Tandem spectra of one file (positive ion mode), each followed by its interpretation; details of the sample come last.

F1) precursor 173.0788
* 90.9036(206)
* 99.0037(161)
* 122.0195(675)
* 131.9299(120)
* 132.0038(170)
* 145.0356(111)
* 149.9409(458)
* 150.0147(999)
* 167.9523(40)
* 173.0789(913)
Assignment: Ion formula probably C6H14NaO4+. The call may need more than this one scan. Some main peaks are unassigned, so the spectrum may be mixed. It comes off at 423 s.

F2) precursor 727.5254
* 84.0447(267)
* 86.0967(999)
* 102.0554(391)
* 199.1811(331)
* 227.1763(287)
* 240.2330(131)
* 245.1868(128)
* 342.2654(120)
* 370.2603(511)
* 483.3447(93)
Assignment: Tentatively Gageopeptide D, CCC(C)CC(C)CCCCCC(O)CC(=O)NC(CC(C)C)C(=O)NC(CCC(=O)O)C(=O)NC(CC(C)C)C(=O)NC(CC(C)C)C(=O)O or a related isomer (C38H70N4O9, [M+H]+). Class: Carboxylic acids and derivatives. It comes off at 428 s.
Peak assignments: 84.0447 C4H6NO+; 86.0967 C5H12N+; 102.0554 C4H8NO2+; 199.1811 C11H23N2O+; 227.1763 C12H23N2O2+; 240.2330 C15H30NO+; 245.1868 C12H25N2O3+; 342.2654 C19H36NO4+; 370.2603 C20H36NO5+; 483.3447 C26H47N2O6+

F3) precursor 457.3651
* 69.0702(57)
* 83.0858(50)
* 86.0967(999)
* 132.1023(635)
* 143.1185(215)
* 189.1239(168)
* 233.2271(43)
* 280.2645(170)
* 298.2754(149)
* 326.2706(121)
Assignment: Likely formula C25H48N2O5 ([M+H]+, ion C25H49N2O5+). Class: Carboxylic acids and derivatives. It comes off at 429 s.
Peak assignments: 69.0702 C5H9+; 83.0858 C6H11+; 86.0967 C5H12N+; 132.1023 C6H14NO2+; 143.1185 C7H15N2O+; 189.1239 C8H17N2O3+; 233.2271 C17H29+; 280.2645 C18H34NO+ (C7H15NO4 lost); 298.2754 C18H36NO2+ (C7H13NO3 lost); 326.2706 C19H36NO3+ (C6H13NO2 lost)

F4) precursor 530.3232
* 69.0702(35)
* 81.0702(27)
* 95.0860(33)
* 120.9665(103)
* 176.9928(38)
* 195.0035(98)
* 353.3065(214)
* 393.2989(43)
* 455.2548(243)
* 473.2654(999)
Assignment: Likely formula C25H50NO7P ([M+Na]+, ion C25H50NNaO7P+). It comes off at 431 s.
Structure candidates for C25H50NO7P [M+Na]+, most likely first: CCCCCCCCCC=CCCCCCCCC(=O)OCC(O)COP(=O)(O)OCCNC (in silico) 15%; CCCCCCC1CC1CCCCCCCCCC(=O)OCC(O)COP(=O)(O)OCCNC (in silico) 4%; other 81%
Peak assignments: 195.0035 C3H9NaO6P+; 353.3065 C22H41O3+ (C3H9NNaO4P lost); 455.2548 C22H41NaO6P+ (C3H9NO lost); 473.2654 C22H43NaO7P+ (C3H7N lost)

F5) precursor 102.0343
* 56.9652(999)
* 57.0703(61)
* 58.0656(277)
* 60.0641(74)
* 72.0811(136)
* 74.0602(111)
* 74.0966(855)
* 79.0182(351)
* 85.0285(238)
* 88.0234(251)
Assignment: Unknown. It comes off at 431 s.

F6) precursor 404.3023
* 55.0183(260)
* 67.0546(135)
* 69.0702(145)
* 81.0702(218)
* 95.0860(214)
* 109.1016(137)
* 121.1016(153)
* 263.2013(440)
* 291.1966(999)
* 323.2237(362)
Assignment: By mass alone: 121.1016 C9H13+, 109.1016 C8H13+, 95.0860 C7H11+, 81.0702 C6H9+, 69.0702 C5H9+, 67.0546 C5H7+, 55.0183 C3H3O+. It comes off at 433 s.

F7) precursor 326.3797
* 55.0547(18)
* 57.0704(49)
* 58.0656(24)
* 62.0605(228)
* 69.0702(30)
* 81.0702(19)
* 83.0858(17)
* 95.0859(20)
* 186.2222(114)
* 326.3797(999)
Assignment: By mass alone: 95.0859 C7H11+, 83.0858 C6H11+, 81.0702 C6H9+, 69.0702 C5H9+, 62.0605 C2H8NO+, 58.0656 C3H8N+, 57.0704 C4H9+, 55.0547 C4H7+. It comes off at 443 s.

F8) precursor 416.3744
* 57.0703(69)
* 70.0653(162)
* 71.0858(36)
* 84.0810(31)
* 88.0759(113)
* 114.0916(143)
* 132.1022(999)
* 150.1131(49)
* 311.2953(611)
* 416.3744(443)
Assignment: Tentatively CCCCCCCCCCCCCCCCCC(=O)OCCN(CCO)CCO or a related isomer (C24H49NO4, [M+H]+). It comes off at 451 s.
Structure candidates for C24H49NO4 [M+H]+, most likely first: CCCCCCCCCCCCCCCCCC(=O)OCCN(CCO)CCO 62%; other 38%
Peak assignments: 57.0703 C4H9+; 70.0653 C4H8N+; 88.0759 C4H10NO+; 114.0916 C6H12NO+; 132.1022 C6H14NO2+; 150.1131 C6H16NO3+; 311.2953 C20H39O2+ (C4H11NO2 lost); 416.3744 C24H50NO4+ precursor

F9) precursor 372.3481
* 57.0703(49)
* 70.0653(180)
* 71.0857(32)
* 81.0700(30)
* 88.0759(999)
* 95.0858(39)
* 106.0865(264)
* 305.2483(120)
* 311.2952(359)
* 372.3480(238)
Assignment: Likely formula C22H45NO3 ([M+H]+, ion C22H46NO3+). It comes off at 453 s.
Structure candidates for C22H45NO3 [M+H]+, most likely first: N,N-bis(2-hydroxyethyl)octadecanamide, CCCCCCCCCCCCCCCCCC(=O)N(CCO)CCO 30%; 2-(2-hydroxyethylamino)ethyl octadecanoate, CCCCCCCCCCCCCCCCCC(=O)OCCNCCO 7%; other 63%
Peak assignments: 57.0703 C4H9+; 70.0653 C4H8N+; 88.0759 C4H10NO+; 106.0865 C4H12NO2+; 311.2952 C20H39O2+ (C2H7NO lost); 372.3480 C22H46NO3+ precursor

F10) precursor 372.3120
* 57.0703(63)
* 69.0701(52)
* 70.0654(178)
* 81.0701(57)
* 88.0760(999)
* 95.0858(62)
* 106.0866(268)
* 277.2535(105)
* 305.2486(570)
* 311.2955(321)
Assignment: Ion formula probably C21H42NO4+. It comes off at 455 s.
Peak assignments: 57.0703 C4H9+; 69.0701 C5H9+; 81.0701 C6H9+; 95.0858 C7H11+; 277.2535 C19H33O+ (C2H9NO3 lost); 305.2486 C20H33O2+ (CH9NO2 lost); 311.2955 C20H39O2+ (CH3NO2 lost)

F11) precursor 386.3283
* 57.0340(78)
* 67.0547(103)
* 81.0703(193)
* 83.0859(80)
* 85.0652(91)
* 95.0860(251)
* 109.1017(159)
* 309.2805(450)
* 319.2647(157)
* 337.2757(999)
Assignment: Likely formula C22H40O4 ([M+NH4]+, ion C22H44NO4+). It comes off at 458 s.

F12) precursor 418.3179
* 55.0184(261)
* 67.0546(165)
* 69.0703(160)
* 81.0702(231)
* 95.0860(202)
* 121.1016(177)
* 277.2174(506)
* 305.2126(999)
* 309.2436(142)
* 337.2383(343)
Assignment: By mass alone: 121.1016 C9H13+, 95.0860 C7H11+, 81.0702 C6H9+, 69.0703 C5H9+, 67.0546 C5H7+, 55.0184 C3H3O+. Tentative formulas, best first: C22H44NO6+ 0.11. It comes off at 461 s.

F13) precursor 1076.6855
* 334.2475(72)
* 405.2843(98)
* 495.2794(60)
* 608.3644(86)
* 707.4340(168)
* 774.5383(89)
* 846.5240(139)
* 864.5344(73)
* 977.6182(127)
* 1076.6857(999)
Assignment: Tentatively CCC(C)CCCCCCCCC(O)CC(=O)NC(CCC(=O)O)C(=O)NC(CC(C)C)C(=O)NC(CC(C)C)C(=O)NC(C(=O)NC(CC(=O)O)C(=O)NC(CC(C)C)C(=O)NC(CC(C)C)C(=O)O)C(C)C or a related isomer (C53H95N7O14, [M+Na]+). Another ion of the same compound would help confirm this. It comes off at 464 s.

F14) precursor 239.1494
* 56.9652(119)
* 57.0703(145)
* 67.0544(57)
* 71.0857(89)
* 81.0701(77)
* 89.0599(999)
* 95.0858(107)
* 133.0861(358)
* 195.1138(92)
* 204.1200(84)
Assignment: [M+H]+ of C10H22O6, probably pentaethylene glycol, OCCOCCOCCOCCOCCO. It comes off at 470 s.
Structure candidates for C10H22O6 [M+H]+, most likely first: pentaethylene glycol, OCCOCCOCCOCCOCCO 79%; other 21%
Peak assignments: 57.0703 C4H9+ (C6H14O6 lost); 67.0544 C5H7+ (C5H16O6 lost); 71.0857 C5H11+ (C5H12O6 lost); 81.0701 C6H9+ (C4H14O6 lost); 89.0599 C4H9O2+ (piece *CCOCCO); 95.0858 C7H11+ (C3H12O6 lost); 133.0861 C6H13O3+ (piece *CCOCCOCCO)

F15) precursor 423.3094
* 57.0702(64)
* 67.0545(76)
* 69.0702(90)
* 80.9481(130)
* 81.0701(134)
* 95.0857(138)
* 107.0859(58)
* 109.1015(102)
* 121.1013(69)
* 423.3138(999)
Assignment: By mass alone: 121.1013 C9H13+, 109.1015 C8H13+, 107.0859 C8H11+, 95.0857 C7H11+, 81.0701 C6H9+, 69.0702 C5H9+, 67.0545 C5H7+, 57.0702 C4H9+. It comes off at 474 s.

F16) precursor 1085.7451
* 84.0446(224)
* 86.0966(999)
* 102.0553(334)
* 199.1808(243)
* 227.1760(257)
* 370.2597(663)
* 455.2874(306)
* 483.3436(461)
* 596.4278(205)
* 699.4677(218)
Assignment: By mass alone: 102.0553 C4H8NO2+, 86.0966 C5H12N+, 84.0446 C4H6NO+. It comes off at 478 s.

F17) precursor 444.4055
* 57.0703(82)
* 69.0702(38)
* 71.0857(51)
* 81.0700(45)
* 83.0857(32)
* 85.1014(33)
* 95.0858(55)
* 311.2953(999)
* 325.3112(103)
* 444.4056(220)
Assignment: Tentative formulas, best first: C26H54NO4+ 0.81. If C26H54NO4+: fragment formulas: 325.3112 C21H41O2+, 311.2953 C20H39O2+, 95.0858 C7H11+, 81.0700 C6H9+, 71.0857 C5H11+, 57.0703 C4H9+. It comes off at 491 s.

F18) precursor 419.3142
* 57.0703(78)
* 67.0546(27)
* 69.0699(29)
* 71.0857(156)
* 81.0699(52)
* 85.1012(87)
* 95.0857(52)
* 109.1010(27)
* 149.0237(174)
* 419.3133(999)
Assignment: Tentatively Diisononyl phthalate, CC(C)CCCCCCOC(=O)c1ccccc1C(=O)OCCCCCCC(C)C or a related isomer (C26H42O4, [M+H]+). This scan alone may not settle the call. It comes off at 493 s.
Structure candidates for C26H42O4 [M+H]+, most likely first: Diisononyl phthalate, CC(C)CCCCCCOC(=O)c1ccccc1C(=O)OCCCCCCC(C)C 48%; Dinonyl phthalate, CCCCCCCCCOC(=O)c1ccccc1C(=O)OCCCCCCCCC 4%; Bis(3,5,5-trimethylhexyl) phthalate, CC(CCOC(=O)c1ccccc1C(=O)OCCC(C)CC(C)(C)C)CC(C)(C)C 4%; Maxacalcitol, C=C1C(=CC=C2CCCC3(C)C2CCC3C(C)OCCC(C)(C)O)CC(O)CC1O 3%; other 41%
Peak assignments: 57.0703 C4H9+; 67.0546 C5H7+; 69.0699 C5H9+; 71.0857 C5H11+; 81.0699 C6H9+; 85.1012 C6H13+; 95.0857 C7H11+; 109.1010 C8H13+; 149.0237 C8H5O3+; 419.3133 C26H43O4+ precursor

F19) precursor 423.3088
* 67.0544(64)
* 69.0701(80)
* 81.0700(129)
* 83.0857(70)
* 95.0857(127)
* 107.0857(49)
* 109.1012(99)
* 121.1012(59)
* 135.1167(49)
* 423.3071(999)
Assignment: Ion formula probably C23H44NaO5+. It comes off at 497 s.
Peak assignments: 67.0544 C5H7+; 69.0701 C5H9+; 81.0700 C6H9+; 83.0857 C6H11+; 95.0857 C7H11+; 107.0857 C8H11+; 109.1012 C8H13+; 121.1012 C9H13+; 135.1167 C10H15+; 423.3071 C23H44NaO5+ precursor

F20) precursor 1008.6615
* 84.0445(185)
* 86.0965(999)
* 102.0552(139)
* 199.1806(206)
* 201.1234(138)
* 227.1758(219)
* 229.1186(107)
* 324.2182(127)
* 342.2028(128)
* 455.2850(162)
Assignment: Likely formula C51H89N7O13 ([M+H]+, ion C51H90N7O13+). Class: Peptidomimetics. It comes off at 497 s.
Structure candidates for C51H89N7O13 [M+H]+, most likely first: Surfactin A, CC(C)CCCCCCCC1CC(=O)NC(CCC(=O)O)C(=O)NC(CC(C)C)C(=O)NC(CC(C)C)C(=O)NC(C(C)C)C(=O)NC(CC(=O)O)C(=O)NC(CC(C)C)C(=O)NC(CC(C)C)C(=O)O1 30%; CCC(C)CCCCCCC1CC(=O)NC(CCC(=O)O)C(=O)NC(CC(C)C)C(=O)NC(CC(C)C)C(=O)NC(C(C)C)C(=O)NC(CC(=O)O)C(=O)NC(CC(C)C)C(=O)NC(C(C)CC)C(=O)O1 16%; CCC(C)CCCCCCC1CC(=O)NC(CCC(=O)O)C(=O)NC(CC(C)C)C(=O)NC(CC(C)C)C(=O)NC(C(C)C)C(=O)NC(CC(=O)O)C(=O)NC(CC(C)C)C(=O)NC(CC(C)C)C(=O)O1 16%; CCC(C)C1NC(=O)C(CC(C)C)NC(=O)C(CC(=O)O)NC(=O)C(C(C)C)NC(=O)C(CC(C)C)NC(=O)C(CC(C)C)NC(=O)C(CCC(=O)O)NC(=O)CC(CCCCCCCC(C)C)OC1=O 13%; other 25%
Peak assignments: 84.0445 C4H6NO+; 86.0965 C5H12N+; 102.0552 C4H8NO2+; 199.1806 C11H23N2O+; 201.1234 C9H17N2O3+; 227.1758 C12H23N2O2+; 229.1186 C10H17N2O4+

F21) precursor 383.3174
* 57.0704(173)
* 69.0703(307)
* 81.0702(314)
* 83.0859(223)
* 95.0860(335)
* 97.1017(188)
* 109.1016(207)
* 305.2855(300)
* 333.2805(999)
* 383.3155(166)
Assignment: Likely formula C23H42O4 ([M+H]+, ion C23H43O4+). It comes off at 503 s.
Peak assignments: 57.0704 C4H9+; 69.0703 C5H9+; 81.0702 C6H9+; 83.0859 C6H11+; 95.0860 C7H11+; 97.1017 C7H13+; 109.1016 C8H13+; 383.3155 C23H43O4+ precursor

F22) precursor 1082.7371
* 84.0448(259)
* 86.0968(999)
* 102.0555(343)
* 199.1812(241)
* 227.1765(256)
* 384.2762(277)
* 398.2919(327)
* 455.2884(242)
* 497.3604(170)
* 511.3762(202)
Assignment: By mass alone: 102.0555 C4H8NO2+, 86.0968 C5H12N+, 84.0448 C4H6NO+. It comes off at 503 s.

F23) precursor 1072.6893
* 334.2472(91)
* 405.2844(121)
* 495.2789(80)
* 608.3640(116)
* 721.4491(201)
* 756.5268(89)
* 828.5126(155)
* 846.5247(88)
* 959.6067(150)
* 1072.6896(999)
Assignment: Tentatively CC(C)CCCCCCCCCCC1CC(O)=NC(CCC(=O)O)C(O)=NC(CC(C)C)C(O)=NC(CC(C)C)C(O)=NC(CC(C)C)C(O)=NC(CC(=O)O)C(O)=NC(CC(C)C)C(O)=NC(C(C)C)C(=O)O1 or a related isomer (C54H95N7O13, [M+Na]+). It comes off at 508 s.
Peak assignments: 334.2472 C17H33N3NaO2+; 846.5247 C44H72N5O11+; 1072.6896 C54H95N7NaO13+ precursor

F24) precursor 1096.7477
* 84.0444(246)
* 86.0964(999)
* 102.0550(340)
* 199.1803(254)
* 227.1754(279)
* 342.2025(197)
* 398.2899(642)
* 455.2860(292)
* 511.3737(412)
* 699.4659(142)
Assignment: By mass alone: 102.0550 C4H8NO2+, 86.0964 C5H12N+, 84.0444 C4H6NO+. It comes off at 516 s.

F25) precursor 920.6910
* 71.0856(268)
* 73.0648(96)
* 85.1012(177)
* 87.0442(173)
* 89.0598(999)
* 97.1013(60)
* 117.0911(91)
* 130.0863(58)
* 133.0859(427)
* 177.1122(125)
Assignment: Tentatively CCCCCCCCCCCCCCCCOCCOCCOCCOCCOCCOCCOCCOCCOCCOCCOCCOCCOCCOCCOCCO or a related isomer (C46H94O16, [M+NH4]+). It comes off at 521 s.
Structure candidates for C46H94O16 [M+NH4]+, most likely first: CCCCCCCCCCCCCCCCOCCOCCOCCOCCOCCOCCOCCOCCOCCOCCOCCOCCOCCOCCOCCO 37%; other 63%
Peak assignments: 71.0856 C5H11+; 73.0648 C4H9O+; 85.1012 C6H13+; 87.0442 C4H7O2+; 89.0598 C4H9O2+; 97.1013 C7H13+; 117.0911 C6H13O2+; 133.0859 C6H13O3+; 177.1122 C8H17O4+

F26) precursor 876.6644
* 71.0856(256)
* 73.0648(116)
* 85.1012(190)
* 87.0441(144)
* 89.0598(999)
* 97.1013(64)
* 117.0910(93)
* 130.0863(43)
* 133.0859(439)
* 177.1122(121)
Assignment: Tentatively CCCCCCCCCCCCCCCCOCCOCCOCCOCCOCCOCCOCCOCCOCCOCCOCCOCCOCCOCCO or a related isomer (C44H90O15, [M+NH4]+). Class: Organooxygen compounds. It comes off at 522 s.
Structure candidates for C44H90O15 [M+NH4]+, most likely first: CCCCCCCCCCCCCCCCOCCOCCOCCOCCOCCOCCOCCOCCOCCOCCOCCOCCOCCOCCO 43%; other 57%
Peak assignments: 71.0856 C5H11+; 73.0648 C4H9O+; 85.1012 C6H13+; 87.0441 C4H7O2+; 89.0598 C4H9O2+; 97.1013 C7H13+; 117.0910 C6H13O2+; 133.0859 C6H13O3+; 177.1122 C8H17O4+

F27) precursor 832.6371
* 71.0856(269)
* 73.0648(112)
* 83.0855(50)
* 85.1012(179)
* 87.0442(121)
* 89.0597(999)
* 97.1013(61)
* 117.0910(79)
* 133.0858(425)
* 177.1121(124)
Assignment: Tentatively CCCCCCCCCCCCCCCCOCCOCCOCCOCCOCCOCCOCCOCCOCCOCCOCCOCCOCCO or a related isomer (C42H86O14, [M+NH4]+). It comes off at 523 s.
Structure candidates for C42H86O14 [M+NH4]+, most likely first: CCCCCCCCCCCCCCCCOCCOCCOCCOCCOCCOCCOCCOCCOCCOCCOCCOCCOCCO 57%; other 43%
Peak assignments: 71.0856 C5H11+; 73.0648 C4H9O+; 83.0855 C6H11+; 85.1012 C6H13+; 87.0442 C4H7O2+; 89.0597 C4H9O2+; 97.1013 C7H13+; 117.0910 C6H13O2+; 133.0858 C6H13O3+; 177.1121 C8H17O4+

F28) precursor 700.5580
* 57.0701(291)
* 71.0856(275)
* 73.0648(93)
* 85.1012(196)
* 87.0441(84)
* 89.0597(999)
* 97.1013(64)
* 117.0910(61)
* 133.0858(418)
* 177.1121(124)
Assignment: Tentatively CCCCCCCCCCCCCCCCOCCOCCOCCOCCOCCOCCOCCOCCOCCOCCO or a related isomer (C36H74O11, [M+NH4]+). It comes off at 526 s.
Structure candidates for C36H74O11 [M+NH4]+, most likely first: CCCCCCCCCCCCCCCCOCCOCCOCCOCCOCCOCCOCCOCCOCCOCCO 40%; other 60%
Peak assignments: 57.0701 C4H9+; 71.0856 C5H11+; 73.0648 C4H9O+; 85.1012 C6H13+; 87.0441 C4H7O2+; 89.0597 C4H9O2+; 97.1013 C7H13+; 117.0910 C6H13O2+; 133.0858 C6H13O3+; 177.1121 C8H17O4+

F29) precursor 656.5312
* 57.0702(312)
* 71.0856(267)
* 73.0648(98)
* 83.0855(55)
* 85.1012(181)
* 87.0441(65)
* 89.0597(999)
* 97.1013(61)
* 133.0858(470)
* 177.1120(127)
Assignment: [M+NH4]+ of C34H70O10; probably CCCCCCCCCCCCCCCCOCCOCCOCCOCCOCCOCCOCCOCCOCCO or a near isomer. It comes off at 528 s.
Structure candidates for C34H70O10 [M+NH4]+, most likely first: CCCCCCCCCCCCCCCCOCCOCCOCCOCCOCCOCCOCCOCCOCCO 71%; other 29%
Peak assignments: 57.0702 C4H9+; 71.0856 C5H11+; 73.0648 C4H9O+; 83.0855 C6H11+; 85.1012 C6H13+; 87.0441 C4H7O2+; 97.1013 C7H13+

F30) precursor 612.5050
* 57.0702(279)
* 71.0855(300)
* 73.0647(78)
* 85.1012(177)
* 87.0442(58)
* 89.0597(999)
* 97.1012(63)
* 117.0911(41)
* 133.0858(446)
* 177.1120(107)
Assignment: Tentatively CCCCCCCCCCCCOCCOCCOCCOCCOCCOCCOCCOCCOCCCC or a related isomer (C32H66O9, [M+NH4]+). Class: Organooxygen compounds. It comes off at 529 s.
Structure candidates for C32H66O9 [M+NH4]+, most likely first: CCCCCCCCCCCCOCCOCCOCCOCCOCCOCCOCCOCCOCCCC 65%; CCCCCCCCCCCCCCCCOCCOCCOCCOCCOCCOCCOCCOCCO 4%; other 31%
Peak assignments: 57.0702 C4H9+; 71.0855 C5H11+; 73.0647 C4H9O+; 85.1012 C6H13+; 87.0442 C4H7O2+; 97.1012 C7H13+; 117.0911 C6H13O2+

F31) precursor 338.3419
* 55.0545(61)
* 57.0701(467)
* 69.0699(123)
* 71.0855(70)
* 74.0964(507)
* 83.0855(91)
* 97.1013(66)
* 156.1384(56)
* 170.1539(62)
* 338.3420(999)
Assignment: Likely formula C22H43NO ([M+H]+, ion C22H44NO+). It comes off at 532 s.
Peak assignments: 55.0545 C4H7+; 57.0701 C4H9+; 69.0699 C5H9+; 71.0855 C5H11+; 74.0964 C4H12N+; 83.0855 C6H11+; 97.1013 C7H13+; 156.1384 C9H18NO+ (C13H26 lost); 170.1539 C10H20NO+ (C12H24 lost); 338.3420 C22H44NO+ precursor

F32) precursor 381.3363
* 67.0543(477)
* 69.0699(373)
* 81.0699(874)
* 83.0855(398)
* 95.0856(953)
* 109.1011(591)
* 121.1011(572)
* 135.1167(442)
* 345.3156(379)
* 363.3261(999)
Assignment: A weak lead: FA 24:1;O2, C24H46O4, [M+H-H2O]+. It comes off at 533 s.
Peak assignments: 67.0543 C5H7+; 69.0699 C5H9+; 81.0699 C6H9+; 83.0855 C6H11+; 95.0856 C7H11+; 109.1011 C8H13+; 121.1011 C9H13+; 135.1167 C10H15+; 345.3156 C24H41O+ (2 H2O lost); 363.3261 C24H43O2+ (H2O lost)

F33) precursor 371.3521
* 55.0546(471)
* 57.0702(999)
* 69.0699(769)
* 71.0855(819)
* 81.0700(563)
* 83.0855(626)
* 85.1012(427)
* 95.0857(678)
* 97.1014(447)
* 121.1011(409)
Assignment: Likely formula C23H46O3 ([M+H]+, ion C23H47O3+). Class: Fatty Acyls. It comes off at 536 s.
Structure candidates for C23H46O3 [M+H]+, most likely first: methyl 12-hydroxydocosanoate, CCCCCCCCCCC(O)CCCCCCCCCCC(=O)OC 5%; methyl 11-hydroxydocosanoate, CCCCCCCCCCCC(O)CCCCCCCCCC(=O)OC 4%; methyl 10-hydroxydocosanoate, CCCCCCCCCCCCC(O)CCCCCCCCC(=O)OC 4%; methyl 5-hydroxydocosanoate, CCCCCCCCCCCCCCCCCC(O)CCCC(=O)OC 3%; other 84%
Peak assignments: 55.0546 C4H7+; 57.0702 C4H9+; 69.0699 C5H9+; 71.0855 C5H11+; 81.0700 C6H9+; 83.0855 C6H11+; 85.1012 C6H13+; 95.0857 C7H11+; 97.1014 C7H13+; 121.1011 C9H13+

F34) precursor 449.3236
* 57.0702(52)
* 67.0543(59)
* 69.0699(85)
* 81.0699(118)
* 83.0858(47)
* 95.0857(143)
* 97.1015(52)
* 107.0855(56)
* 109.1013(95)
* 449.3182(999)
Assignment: By mass alone: 109.1013 C8H13+, 107.0855 C8H11+, 97.1015 C7H13+, 95.0857 C7H11+, 83.0858 C6H11+, 81.0699 C6H9+, 69.0699 C5H9+, 67.0543 C5H7+, 57.0702 C4H9+. Tentative formulas, best first: C25H46NaO5+ 0.09. It comes off at 536 s.

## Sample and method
Source given for the study: community of bacterial strains
Instrument: Q Exactive Plus
Preparation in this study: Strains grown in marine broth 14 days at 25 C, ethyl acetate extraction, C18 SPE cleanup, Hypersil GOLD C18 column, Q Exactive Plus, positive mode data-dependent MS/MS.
Material: bacterial culture ethyl acetate extract
Medium: marine broth
Method: Q Exactive Plus, C18, positive mode
Setting: sponge inner cup
Extract: ethyl acetate
Title: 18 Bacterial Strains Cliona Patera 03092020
Tags: bacteria, marine, cliona patera
